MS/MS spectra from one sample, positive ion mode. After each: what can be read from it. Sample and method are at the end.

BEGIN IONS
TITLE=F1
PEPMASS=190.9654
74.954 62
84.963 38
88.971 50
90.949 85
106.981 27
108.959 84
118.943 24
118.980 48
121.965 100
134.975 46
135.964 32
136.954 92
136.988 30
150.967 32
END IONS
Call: Likely inorganic or metal-containing ion. This scan alone may not settle the call. (p = 0.78). RT = 1.1 min

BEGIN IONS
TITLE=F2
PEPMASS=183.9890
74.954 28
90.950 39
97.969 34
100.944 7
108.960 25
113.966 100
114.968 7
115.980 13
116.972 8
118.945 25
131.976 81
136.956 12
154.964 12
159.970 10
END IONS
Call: Likely inorganic or metal-containing ion. (p = 0.80). RT = 1.0 min

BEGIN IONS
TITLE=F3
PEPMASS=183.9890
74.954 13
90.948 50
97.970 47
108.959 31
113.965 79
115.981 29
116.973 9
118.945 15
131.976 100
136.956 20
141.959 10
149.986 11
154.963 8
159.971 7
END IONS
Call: Likely inorganic or metal-containing ion. (p = 0.80). RT = 1.1 min

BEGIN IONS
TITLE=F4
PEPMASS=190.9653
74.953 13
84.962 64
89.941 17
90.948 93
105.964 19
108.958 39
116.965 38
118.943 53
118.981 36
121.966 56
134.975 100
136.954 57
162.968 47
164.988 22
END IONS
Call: Likely inorganic or metal-containing ion. This scan alone may not settle the call. (p = 0.78). RT = 1.2 min

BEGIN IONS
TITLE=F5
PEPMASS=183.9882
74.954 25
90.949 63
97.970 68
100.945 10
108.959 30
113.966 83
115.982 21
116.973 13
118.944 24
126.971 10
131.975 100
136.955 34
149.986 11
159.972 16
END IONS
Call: Likely inorganic or metal-containing ion. (p = 0.80). RT = 1.0 min

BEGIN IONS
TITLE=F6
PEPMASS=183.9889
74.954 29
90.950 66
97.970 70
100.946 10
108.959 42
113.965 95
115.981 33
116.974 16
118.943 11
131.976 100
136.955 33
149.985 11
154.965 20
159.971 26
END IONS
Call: Likely inorganic or metal-containing ion. (p = 0.80). RT = 1.1 min

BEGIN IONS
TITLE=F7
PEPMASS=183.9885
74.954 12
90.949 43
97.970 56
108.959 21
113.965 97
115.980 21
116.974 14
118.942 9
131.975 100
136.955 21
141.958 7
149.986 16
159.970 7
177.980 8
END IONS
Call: Likely inorganic or metal-containing ion. (p = 0.80). RT = 1.2 min

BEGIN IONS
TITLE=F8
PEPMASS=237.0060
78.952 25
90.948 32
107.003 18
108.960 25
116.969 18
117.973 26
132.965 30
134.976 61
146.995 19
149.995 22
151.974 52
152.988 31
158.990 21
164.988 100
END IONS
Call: Mass differences fit C6H10O4 to 90.948. RT = 1.0 min

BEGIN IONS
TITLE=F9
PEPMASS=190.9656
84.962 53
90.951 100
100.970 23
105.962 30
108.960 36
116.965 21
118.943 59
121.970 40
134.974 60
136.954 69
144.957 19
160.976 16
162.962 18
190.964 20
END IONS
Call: Likely inorganic or metal-containing ion. This scan alone may not settle the call. (p = 0.78). RT = 1.2 min

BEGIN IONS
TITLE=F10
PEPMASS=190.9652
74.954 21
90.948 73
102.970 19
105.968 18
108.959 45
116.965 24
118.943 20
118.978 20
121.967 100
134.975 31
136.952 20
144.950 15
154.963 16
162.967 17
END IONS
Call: Likely inorganic or metal-containing ion. This scan alone may not settle the call. (p = 0.78). RT = 1.2 min

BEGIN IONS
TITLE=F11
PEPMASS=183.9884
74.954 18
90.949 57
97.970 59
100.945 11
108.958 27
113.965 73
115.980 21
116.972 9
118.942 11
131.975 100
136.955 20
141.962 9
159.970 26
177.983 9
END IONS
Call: Likely inorganic or metal-containing ion. (p = 0.80). RT = 1.0 min

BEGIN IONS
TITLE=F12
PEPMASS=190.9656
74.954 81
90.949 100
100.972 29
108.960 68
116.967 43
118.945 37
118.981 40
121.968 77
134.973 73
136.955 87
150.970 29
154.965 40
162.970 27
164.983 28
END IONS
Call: Likely inorganic or metal-containing ion. This scan alone may not settle the call. (p = 0.78). RT = 1.0 min

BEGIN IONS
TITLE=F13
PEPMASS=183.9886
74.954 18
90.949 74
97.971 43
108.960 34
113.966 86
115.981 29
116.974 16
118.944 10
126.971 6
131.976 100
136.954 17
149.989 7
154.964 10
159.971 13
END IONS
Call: Likely inorganic or metal-containing ion. (p = 0.80). RT = 1.1 min

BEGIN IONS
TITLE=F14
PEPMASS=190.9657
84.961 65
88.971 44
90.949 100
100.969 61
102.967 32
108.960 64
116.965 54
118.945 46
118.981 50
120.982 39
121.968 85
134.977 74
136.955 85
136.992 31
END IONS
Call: Likely inorganic or metal-containing ion. (p = 0.80). RT = 1.0 min

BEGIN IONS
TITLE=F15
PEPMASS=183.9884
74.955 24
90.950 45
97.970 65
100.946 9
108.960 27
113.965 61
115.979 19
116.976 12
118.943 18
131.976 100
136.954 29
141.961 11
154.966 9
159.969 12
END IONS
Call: Likely inorganic or metal-containing ion. (p = 0.80). RT = 1.2 min

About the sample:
Mass spectrometer: maXis
Run type: blank
Data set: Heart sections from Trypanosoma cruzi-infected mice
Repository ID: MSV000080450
